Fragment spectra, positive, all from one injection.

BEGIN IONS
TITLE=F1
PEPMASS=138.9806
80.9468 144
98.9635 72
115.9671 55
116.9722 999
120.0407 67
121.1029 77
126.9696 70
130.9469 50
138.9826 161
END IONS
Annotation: Likely inorganic or metal-containing ion. (p = 0.80). Observed at 13.1 min.

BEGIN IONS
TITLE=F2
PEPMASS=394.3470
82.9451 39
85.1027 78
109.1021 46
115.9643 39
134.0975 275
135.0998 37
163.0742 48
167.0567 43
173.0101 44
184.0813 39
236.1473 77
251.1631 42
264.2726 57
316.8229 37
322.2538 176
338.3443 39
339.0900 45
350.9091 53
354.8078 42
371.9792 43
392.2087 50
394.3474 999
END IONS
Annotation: Composition C28H44N+; not identified further. This scan alone may not settle the call. Observed at 12.9 min.

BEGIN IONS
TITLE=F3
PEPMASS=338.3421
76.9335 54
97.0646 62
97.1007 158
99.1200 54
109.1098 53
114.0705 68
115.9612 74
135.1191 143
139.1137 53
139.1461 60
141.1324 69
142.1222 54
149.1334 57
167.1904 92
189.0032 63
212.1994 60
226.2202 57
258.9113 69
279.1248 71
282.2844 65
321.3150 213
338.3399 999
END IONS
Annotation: Tentative composition C22H44NO+. Observed at 13.1 min.

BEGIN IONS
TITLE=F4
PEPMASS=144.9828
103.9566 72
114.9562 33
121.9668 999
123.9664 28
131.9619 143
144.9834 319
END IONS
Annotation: Likely inorganic or metal-containing ion. (p = 0.80). Observed at 13.1 min.

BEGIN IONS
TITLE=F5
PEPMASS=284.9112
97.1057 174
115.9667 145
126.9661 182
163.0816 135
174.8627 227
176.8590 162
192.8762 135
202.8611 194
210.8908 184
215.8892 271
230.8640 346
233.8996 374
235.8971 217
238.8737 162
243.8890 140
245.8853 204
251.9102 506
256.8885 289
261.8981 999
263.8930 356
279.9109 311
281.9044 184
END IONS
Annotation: Likely inorganic or metal-containing ion. (p = 0.65). Observed at 13.0 min.

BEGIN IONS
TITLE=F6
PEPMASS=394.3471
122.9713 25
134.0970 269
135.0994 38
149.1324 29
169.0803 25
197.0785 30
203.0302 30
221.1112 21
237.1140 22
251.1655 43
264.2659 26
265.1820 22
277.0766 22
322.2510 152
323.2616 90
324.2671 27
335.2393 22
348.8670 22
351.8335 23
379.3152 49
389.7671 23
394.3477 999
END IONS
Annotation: Tentatively DODPA, CC(C)(C)CC(C)(C)c1ccc(Nc2ccc(C(C)(C)CC(C)(C)C)cc2)cc1 or a related isomer (C28H43N, [M+H]+). (p = 0.57). Observed at 12.9 min.
Fragment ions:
  134.0970 C9H12N+
  149.1324 C11H17+
  323.2616 C23H33N+•
  394.3477 C28H44N+ precursor
Ranked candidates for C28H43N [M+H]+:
  DODPA, CC(C)(C)CC(C)(C)c1ccc(Nc2ccc(C(C)(C)CC(C)(C)C)cc2)cc1 0.21
  other 0.79

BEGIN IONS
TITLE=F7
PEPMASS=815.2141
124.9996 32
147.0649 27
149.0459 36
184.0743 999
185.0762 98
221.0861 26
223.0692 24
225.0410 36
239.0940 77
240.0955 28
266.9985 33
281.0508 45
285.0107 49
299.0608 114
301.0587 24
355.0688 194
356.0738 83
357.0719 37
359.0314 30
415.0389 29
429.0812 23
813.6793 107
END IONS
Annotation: Likely siloxane background ion. This scan alone may not settle the call. (p = 0.93). Observed at 12.8 min.

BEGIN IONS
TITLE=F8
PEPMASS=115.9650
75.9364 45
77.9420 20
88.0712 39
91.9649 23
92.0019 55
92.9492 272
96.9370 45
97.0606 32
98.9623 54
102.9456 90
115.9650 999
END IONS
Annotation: Likely inorganic or metal-containing ion. (p = 0.80). Observed at 12.9 min.

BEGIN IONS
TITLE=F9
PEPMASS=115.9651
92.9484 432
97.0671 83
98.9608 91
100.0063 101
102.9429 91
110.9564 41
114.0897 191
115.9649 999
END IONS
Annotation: Likely inorganic or metal-containing ion. This scan alone may not settle the call. (p = 0.78). Observed at 12.9 min.

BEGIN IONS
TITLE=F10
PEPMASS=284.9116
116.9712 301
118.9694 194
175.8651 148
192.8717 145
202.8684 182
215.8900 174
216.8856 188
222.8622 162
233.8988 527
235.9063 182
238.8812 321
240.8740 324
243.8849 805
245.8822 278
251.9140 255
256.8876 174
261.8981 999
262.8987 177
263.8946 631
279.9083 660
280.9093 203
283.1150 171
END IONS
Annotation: Likely inorganic or metal-containing ion. (p = 0.80). Observed at 12.9 min.

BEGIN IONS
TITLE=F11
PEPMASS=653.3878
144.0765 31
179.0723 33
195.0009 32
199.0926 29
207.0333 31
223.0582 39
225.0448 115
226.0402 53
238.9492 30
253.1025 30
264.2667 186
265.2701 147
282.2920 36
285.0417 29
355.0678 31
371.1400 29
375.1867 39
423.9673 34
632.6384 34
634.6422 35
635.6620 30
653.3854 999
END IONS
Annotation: No formula scored well. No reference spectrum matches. Observed at 13.0 min.

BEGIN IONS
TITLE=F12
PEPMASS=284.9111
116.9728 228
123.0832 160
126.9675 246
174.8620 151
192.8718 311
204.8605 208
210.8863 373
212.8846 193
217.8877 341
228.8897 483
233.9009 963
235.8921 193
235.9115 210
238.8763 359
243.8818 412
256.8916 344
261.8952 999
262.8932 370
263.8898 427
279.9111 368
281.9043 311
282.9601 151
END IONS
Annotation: Likely inorganic or metal-containing ion. (p = 0.65). Observed at 13.0 min.

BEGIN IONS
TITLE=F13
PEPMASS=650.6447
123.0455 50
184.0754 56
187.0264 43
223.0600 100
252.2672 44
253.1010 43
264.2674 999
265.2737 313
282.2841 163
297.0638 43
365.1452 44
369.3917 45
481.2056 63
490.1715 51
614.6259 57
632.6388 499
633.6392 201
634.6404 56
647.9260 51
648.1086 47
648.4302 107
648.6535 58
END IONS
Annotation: C42H84NO3+; most likely C42H83NO3 as [M+H]+. No structure assigned. (p = 0.98). Observed at 12.8 min.
Fragment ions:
  252.2672 C17H34N+
  264.2674 C18H34N+
  614.6259 C42H80NO+

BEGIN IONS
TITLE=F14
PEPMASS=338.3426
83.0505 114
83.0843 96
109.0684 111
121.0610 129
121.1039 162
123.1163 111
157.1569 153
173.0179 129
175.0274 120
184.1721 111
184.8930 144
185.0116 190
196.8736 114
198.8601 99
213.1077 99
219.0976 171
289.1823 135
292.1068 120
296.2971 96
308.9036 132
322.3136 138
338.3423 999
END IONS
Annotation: Tentative composition C22H44NO+. This scan alone may not settle the call. Observed at 13.1 min.

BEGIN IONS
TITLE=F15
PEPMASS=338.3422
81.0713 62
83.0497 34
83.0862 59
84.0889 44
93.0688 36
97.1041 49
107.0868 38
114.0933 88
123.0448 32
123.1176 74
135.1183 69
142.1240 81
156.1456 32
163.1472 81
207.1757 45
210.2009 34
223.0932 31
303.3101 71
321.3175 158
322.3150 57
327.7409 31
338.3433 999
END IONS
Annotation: Tentative composition C22H44NO+. Observed at 13.0 min.

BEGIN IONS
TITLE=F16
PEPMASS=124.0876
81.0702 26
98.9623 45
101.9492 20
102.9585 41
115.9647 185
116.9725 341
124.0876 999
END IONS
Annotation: Tentative composition C6H10N3+. Observed at 12.7 min.

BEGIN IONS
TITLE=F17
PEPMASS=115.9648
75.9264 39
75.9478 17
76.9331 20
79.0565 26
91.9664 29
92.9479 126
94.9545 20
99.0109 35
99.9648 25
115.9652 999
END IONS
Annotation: Likely inorganic or metal-containing ion. (p = 0.65). Observed at 13.0 min.

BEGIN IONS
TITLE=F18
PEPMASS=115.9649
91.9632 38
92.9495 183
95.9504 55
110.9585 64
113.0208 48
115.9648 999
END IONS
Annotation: Likely inorganic or metal-containing ion. (p = 0.65). Observed at 12.9 min.

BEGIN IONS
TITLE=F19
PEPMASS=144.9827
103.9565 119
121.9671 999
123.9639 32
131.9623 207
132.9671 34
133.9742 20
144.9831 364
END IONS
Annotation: Likely inorganic or metal-containing ion. (p = 0.80). Observed at 13.1 min.

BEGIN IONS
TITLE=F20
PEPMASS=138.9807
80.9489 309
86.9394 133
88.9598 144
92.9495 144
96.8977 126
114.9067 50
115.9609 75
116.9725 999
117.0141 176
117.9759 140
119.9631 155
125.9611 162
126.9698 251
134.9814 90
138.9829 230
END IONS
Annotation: Likely inorganic or metal-containing ion. (p = 0.65). Observed at 13.1 min.

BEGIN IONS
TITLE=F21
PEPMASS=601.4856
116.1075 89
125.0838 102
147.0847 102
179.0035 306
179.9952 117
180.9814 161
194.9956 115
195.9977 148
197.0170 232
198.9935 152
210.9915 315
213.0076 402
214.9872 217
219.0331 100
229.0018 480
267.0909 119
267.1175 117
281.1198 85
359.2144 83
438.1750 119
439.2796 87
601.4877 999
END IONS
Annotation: No formula scored well. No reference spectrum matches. Observed at 12.8 min.

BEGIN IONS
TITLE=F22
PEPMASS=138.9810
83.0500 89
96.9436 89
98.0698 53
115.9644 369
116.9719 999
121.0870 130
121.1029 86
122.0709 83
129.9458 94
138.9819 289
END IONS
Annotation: Likely inorganic or metal-containing ion. (p = 0.80). Observed at 13.1 min.

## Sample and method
Acquired on: maXis 4G
Run type: blank
Project: Nobel twin study blood plasma
Tags: blood, serum, twins, NAFLD, Cirrhosis
